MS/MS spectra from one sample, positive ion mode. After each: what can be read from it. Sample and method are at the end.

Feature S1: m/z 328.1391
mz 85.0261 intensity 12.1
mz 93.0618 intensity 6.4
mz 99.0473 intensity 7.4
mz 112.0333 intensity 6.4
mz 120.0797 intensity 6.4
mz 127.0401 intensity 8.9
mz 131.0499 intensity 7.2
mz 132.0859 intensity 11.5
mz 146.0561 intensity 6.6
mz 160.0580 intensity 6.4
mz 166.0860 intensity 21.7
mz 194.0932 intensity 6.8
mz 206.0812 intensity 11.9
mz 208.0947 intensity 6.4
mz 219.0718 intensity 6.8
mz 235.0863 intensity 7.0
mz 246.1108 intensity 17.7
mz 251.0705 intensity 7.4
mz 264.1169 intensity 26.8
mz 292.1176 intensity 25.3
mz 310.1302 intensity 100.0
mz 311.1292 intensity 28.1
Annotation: Likely formula C15H21NO7 ([M+H]+, ion C15H22NO7+). Observed at 0.5 min.

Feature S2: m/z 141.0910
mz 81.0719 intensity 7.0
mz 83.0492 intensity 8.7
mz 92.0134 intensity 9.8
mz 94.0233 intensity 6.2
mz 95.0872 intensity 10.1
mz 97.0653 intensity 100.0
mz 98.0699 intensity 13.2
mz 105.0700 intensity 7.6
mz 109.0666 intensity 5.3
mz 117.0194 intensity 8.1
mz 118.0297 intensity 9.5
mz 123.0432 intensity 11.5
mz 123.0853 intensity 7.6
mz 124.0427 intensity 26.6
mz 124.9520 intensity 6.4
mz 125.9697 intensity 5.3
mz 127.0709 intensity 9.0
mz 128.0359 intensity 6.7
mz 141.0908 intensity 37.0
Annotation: Tentative composition C8H13O2+. Observed at 0.6 min.
Peak assignments: 83.0492 = C5H7O+ (loss of C3H6O); 97.0653 = C6H9O+ (loss of C2H4O); 105.0700 = C8H9+ (loss of 2 H2O); 141.0908 = precursor

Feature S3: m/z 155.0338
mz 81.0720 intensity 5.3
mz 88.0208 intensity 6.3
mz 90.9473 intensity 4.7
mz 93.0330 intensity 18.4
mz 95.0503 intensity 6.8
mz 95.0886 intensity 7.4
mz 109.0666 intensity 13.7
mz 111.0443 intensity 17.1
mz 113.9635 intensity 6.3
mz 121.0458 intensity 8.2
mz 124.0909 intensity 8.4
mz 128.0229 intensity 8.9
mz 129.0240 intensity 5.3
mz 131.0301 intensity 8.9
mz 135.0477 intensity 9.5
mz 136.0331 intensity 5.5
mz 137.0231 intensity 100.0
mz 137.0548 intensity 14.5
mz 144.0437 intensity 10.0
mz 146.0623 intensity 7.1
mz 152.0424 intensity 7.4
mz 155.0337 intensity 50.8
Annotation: Likely formula C7H6O4 ([M+H]+, ion C7H7O4+). Observed at 0.6 min.
Possible structures for C7H6O4 [M+H]+ (probability): 2-hydroxy-4-oxocyclohexa-1,5-diene-1-carboxylic acid, O=C1C=CC(C(=O)O)=C(O)C1 (0.06); 3-acetyl-3H-pyran-2,6-dione, CC(=O)C1C=CC(=O)OC1=O (0.05); something else (0.89)
Peak assignments: 93.0330 = C6H5O+ (loss of CH2O3); 111.0443 = C6H7O2+ (loss of CO2); 137.0231 = C7H5O3+ (loss of H2O); 155.0337 = precursor

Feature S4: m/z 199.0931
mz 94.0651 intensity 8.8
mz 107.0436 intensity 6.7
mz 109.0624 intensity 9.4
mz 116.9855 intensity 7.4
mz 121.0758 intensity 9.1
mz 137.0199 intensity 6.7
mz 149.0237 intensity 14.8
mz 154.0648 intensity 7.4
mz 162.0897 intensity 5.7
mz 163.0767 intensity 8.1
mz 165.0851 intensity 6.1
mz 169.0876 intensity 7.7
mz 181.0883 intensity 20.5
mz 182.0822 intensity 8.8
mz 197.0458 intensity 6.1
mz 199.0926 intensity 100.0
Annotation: Tentative composition C8H16NaO4+. This scan alone may not settle the call. Observed at 0.6 min.

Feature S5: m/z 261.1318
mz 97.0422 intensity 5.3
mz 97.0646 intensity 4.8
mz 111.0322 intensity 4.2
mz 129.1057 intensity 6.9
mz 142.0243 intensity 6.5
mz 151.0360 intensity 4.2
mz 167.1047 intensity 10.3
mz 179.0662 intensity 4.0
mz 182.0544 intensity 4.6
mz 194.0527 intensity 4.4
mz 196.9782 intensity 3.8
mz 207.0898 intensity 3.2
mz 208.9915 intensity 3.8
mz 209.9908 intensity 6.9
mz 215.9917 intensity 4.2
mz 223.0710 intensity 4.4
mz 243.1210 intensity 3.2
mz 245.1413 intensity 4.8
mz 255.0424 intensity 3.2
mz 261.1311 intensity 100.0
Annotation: Tentative composition C10H22NaO6+. Another ion of the same compound would help confirm this. Observed at 0.7 min.

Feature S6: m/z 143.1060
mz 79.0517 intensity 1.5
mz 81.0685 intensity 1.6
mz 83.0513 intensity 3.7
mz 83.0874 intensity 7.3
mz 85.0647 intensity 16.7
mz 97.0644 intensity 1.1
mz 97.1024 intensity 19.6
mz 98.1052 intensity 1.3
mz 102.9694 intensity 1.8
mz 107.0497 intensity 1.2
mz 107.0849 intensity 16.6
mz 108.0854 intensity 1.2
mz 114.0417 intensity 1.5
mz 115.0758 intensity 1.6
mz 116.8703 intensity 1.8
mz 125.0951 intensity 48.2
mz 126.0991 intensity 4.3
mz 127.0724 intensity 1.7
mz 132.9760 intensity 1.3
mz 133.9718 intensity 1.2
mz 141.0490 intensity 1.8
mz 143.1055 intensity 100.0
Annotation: Likely formula C8H14O2 ([M+H]+, ion C8H15O2+). This scan alone may not settle the call. Observed at 0.8 min.
Peak assignments: 85.0647 = C5H9O+ (loss of C3H6O); 107.0849 = C8H11+ (loss of 2 H2O); 125.0951 = C8H13O+ (loss of H2O); 143.1055 = precursor

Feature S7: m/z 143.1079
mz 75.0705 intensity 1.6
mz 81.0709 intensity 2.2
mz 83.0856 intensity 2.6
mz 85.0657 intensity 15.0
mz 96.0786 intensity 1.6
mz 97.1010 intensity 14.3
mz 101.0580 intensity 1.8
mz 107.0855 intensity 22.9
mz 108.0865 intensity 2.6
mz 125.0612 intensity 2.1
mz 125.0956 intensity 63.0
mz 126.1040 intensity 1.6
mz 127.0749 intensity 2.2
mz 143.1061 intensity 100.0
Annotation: Precursor loses 2 H2O to 107.0855, CH2O2 to 97.1010. By mass alone: 125.0956 C8H13O+, 97.1010 C7H13+. No confident formula. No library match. Observed at 0.9 min.

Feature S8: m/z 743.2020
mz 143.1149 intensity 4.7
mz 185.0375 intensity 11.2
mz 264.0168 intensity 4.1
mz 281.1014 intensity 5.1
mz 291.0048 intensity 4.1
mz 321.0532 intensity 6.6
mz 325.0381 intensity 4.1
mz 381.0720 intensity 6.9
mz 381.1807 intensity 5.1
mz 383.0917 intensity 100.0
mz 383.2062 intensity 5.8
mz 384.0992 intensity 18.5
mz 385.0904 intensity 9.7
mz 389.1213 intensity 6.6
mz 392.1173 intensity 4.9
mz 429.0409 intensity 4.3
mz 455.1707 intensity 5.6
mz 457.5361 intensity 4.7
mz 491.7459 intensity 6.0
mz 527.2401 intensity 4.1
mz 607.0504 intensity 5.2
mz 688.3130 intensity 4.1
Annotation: Tentative composition C30H40NaO20+. This scan alone may not settle the call. Observed at 0.9 min.
Peak assignments: 281.1014 = C14H17O6+; 383.2062 = C20H31O7+; 384.0992 = C24H16O5+•; 385.0904 = C20H17O8+; 389.1213 = C20H21O8+; 429.0409 = C18H14NaO11+; 455.1707 = C16H32NaO13+

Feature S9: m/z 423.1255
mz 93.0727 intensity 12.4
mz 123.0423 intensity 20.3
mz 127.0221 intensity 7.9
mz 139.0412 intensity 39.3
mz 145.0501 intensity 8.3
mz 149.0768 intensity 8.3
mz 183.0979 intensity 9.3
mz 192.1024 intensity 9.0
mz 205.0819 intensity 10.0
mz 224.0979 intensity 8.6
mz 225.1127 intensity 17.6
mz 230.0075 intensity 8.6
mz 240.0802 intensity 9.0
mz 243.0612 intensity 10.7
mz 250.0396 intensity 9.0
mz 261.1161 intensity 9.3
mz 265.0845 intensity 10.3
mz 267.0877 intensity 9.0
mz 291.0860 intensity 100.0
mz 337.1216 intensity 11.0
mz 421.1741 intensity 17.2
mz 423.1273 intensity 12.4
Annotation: Tentative composition C18H24NaO10+. This scan alone may not settle the call. Observed at 0.9 min.
Peak assignments: 183.0979 = C8H16NaO3+; 205.0819 = C10H14NaO3+; 243.0612 = C12H12NaO4+ (loss of C6H12O6); 265.0845 = C17H13O3+ (loss of CH11NaO7); 291.0860 = C15H15O6+ (loss of C3H9NaO4); 423.1273 = precursor

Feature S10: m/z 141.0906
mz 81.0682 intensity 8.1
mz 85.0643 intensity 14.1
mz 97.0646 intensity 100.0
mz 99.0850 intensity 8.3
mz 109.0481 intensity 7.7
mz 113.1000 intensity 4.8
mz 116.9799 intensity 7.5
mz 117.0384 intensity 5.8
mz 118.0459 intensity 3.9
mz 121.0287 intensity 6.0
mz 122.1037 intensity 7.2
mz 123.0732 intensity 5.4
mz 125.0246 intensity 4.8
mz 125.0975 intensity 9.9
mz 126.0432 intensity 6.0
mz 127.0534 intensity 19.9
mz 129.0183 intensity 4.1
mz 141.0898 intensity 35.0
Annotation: The ion is C8H13O2+. This scan alone may not settle the call. Observed at 1.0 min.
Peak assignments: 85.0643 = C5H9O+ (loss of C3H4O); 97.0646 = C6H9O+ (loss of C2H4O); 141.0898 = precursor

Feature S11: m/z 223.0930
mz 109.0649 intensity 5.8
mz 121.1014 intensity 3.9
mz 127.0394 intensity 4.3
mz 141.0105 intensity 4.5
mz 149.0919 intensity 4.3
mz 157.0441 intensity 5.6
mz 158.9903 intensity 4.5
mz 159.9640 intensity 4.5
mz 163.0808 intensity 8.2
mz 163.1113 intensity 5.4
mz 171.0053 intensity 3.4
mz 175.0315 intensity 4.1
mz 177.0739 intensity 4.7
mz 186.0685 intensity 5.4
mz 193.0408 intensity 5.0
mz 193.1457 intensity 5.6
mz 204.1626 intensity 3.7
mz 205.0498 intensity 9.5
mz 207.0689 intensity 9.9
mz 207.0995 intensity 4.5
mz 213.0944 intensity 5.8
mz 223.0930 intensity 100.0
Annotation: Tentative composition C10H16NaO4+. This scan alone may not settle the call. Observed at 1.1 min.

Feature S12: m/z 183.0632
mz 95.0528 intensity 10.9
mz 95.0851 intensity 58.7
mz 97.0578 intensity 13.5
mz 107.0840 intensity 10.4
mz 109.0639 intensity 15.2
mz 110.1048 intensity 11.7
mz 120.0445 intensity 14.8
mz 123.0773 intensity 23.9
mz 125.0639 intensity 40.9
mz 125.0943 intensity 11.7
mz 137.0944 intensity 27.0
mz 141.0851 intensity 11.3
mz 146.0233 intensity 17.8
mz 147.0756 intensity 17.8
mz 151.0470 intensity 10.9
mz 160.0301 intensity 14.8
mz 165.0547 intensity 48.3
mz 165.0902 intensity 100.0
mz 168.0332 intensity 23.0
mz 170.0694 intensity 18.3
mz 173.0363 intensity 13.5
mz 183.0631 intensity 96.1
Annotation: By mass alone: 95.0851 C7H11+. No confident formula. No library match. Observed at 1.2 min.

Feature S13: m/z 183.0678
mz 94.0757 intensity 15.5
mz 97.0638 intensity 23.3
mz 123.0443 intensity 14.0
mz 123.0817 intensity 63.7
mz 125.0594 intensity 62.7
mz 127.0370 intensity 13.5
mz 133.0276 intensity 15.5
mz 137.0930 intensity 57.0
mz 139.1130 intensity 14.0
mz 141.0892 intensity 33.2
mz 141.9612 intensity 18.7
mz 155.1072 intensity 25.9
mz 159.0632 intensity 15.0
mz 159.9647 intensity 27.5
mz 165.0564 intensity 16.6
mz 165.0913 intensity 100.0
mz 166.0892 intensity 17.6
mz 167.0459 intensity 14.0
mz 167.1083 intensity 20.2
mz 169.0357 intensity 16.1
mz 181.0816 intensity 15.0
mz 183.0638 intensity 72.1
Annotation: Precursor loses H2O to 165.0564. No confident formula. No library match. Observed at 1.2 min.

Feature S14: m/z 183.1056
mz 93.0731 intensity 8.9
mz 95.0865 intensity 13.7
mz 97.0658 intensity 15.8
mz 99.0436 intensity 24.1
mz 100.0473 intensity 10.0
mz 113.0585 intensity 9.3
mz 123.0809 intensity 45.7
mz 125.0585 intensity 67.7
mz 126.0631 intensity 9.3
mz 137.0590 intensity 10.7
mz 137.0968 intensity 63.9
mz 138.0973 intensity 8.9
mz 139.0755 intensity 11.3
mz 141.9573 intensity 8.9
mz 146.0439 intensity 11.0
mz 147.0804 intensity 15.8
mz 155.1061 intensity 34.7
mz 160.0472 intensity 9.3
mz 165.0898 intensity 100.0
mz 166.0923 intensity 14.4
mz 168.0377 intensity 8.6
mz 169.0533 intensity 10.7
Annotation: No confident formula. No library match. Observed at 1.3 min.

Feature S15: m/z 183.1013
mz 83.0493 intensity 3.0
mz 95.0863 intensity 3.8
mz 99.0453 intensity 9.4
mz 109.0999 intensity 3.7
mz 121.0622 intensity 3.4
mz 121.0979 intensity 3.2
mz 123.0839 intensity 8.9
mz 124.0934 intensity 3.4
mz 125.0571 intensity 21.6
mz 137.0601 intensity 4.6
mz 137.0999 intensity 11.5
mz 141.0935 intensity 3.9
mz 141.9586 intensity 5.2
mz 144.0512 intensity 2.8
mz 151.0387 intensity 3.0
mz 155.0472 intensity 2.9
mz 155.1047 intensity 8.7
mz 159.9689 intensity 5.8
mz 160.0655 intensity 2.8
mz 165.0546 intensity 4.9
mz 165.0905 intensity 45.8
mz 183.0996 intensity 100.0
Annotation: The ion is C10H15O3+. This scan alone may not settle the call. Observed at 1.4 min.

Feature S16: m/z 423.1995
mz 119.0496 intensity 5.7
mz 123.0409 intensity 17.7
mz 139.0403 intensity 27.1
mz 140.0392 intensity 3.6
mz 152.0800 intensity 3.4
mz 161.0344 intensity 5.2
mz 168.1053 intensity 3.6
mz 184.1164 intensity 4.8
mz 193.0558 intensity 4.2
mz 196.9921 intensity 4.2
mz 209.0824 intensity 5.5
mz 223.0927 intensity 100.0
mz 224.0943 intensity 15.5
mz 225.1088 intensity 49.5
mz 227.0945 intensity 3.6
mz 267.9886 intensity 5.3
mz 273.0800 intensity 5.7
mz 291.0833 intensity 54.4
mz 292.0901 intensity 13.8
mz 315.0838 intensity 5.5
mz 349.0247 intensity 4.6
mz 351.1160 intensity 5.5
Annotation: Tentative composition C20H32NaO8+. This scan alone may not settle the call. Observed at 1.4 min.
Peak assignments: 119.0496 = C8H7O+; 123.0409 = C5H8NaO2+; 223.0927 = C10H16NaO4+; 225.1088 = C10H18NaO4+ (loss of C10H14O4); 291.0833 = C13H16NaO6+ (loss of C7H16O2); 292.0901 = C13H17NaO6+•

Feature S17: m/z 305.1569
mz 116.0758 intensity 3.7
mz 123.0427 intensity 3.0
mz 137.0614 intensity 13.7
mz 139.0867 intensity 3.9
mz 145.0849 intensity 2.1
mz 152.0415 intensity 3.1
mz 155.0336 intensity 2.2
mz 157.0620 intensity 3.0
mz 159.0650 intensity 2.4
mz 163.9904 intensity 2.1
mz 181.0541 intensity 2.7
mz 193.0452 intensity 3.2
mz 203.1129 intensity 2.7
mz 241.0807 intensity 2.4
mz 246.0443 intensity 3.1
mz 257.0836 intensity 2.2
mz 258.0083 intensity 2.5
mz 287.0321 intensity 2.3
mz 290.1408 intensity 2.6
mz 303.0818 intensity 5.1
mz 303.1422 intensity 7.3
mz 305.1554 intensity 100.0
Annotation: The ion is C12H26NaO7+. Another ion of the same compound would help confirm this. Observed at 1.4 min.

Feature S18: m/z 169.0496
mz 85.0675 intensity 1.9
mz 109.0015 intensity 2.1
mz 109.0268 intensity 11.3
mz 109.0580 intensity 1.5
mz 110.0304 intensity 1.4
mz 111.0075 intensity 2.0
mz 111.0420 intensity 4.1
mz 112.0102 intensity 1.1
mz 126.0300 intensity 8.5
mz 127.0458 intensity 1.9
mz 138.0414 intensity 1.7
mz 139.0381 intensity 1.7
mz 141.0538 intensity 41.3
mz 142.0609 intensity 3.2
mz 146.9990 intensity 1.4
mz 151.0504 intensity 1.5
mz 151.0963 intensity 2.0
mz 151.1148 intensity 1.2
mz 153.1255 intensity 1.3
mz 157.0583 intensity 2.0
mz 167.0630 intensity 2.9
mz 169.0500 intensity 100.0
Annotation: Likely formula C8H8O4 ([M+H]+, ion C8H9O4+). This scan alone may not settle the call. Observed at 1.5 min.
Possible structures for C8H8O4 [M+H]+ (probability): 2,6-Dimethoxyquinone, COC1=CC(=O)C=C(OC)C1=O (0.07); 3-methoxy-5-methylcyclohex-5-ene-1,2,4-trione, COC1C(=O)C(=O)C=C(C)C1=O (0.05); 3,5-dihydroxy-4-methoxybenzaldehyde, COc1c(O)cc(C=O)cc1O (0.03); something else (0.85)
Peak assignments: 111.0075 = C5H3O3+ (loss of C3H6O); 126.0300 = C6H6O3+•; 139.0381 = C7H7O3+ (loss of CH2O); 141.0538 = C7H9O3+ (loss of CO); 169.0500 = precursor

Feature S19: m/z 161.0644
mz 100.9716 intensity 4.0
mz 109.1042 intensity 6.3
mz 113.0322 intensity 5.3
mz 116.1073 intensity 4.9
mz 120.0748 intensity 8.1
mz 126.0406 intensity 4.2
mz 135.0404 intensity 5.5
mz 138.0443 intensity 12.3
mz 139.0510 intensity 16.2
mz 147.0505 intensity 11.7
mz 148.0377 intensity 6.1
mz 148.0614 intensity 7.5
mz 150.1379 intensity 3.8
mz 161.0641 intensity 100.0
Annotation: No confident formula. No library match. Observed at 1.5 min.

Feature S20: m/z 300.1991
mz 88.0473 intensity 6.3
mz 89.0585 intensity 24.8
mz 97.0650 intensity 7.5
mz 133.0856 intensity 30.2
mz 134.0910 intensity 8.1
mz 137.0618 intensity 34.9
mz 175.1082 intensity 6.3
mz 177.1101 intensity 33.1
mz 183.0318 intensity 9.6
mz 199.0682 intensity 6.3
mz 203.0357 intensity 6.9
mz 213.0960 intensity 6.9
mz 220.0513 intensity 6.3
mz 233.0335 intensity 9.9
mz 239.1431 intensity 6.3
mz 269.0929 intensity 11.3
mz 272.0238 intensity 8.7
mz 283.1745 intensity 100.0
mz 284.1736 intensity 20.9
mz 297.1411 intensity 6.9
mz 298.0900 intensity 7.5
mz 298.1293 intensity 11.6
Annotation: Tentative composition C16H30NO2S+. This scan alone may not settle the call. Observed at 1.6 min.

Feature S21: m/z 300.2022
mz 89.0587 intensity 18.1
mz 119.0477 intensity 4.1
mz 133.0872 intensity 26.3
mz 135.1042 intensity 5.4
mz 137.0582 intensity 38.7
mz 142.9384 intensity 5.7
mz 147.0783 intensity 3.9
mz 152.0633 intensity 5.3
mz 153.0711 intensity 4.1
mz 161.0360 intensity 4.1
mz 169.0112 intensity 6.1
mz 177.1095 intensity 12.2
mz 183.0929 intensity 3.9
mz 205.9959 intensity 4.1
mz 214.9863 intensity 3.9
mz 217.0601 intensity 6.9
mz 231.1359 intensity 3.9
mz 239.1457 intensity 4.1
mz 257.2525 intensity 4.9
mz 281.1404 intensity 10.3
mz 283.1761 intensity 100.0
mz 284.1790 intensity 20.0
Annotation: Tentative composition C12H30NO7+. This scan alone may not settle the call. Observed at 1.6 min.

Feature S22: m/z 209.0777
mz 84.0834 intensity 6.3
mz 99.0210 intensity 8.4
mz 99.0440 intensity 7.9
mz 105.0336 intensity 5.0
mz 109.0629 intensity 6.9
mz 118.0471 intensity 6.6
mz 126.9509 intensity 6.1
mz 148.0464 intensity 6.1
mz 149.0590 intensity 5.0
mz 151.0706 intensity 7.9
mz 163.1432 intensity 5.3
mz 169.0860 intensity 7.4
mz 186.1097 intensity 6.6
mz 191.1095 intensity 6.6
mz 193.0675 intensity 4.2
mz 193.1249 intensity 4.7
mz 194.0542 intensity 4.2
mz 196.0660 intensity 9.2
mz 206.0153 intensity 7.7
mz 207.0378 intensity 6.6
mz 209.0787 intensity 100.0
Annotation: Tentative composition C9H14NaO4+. This scan alone may not settle the call. Observed at 1.8 min.
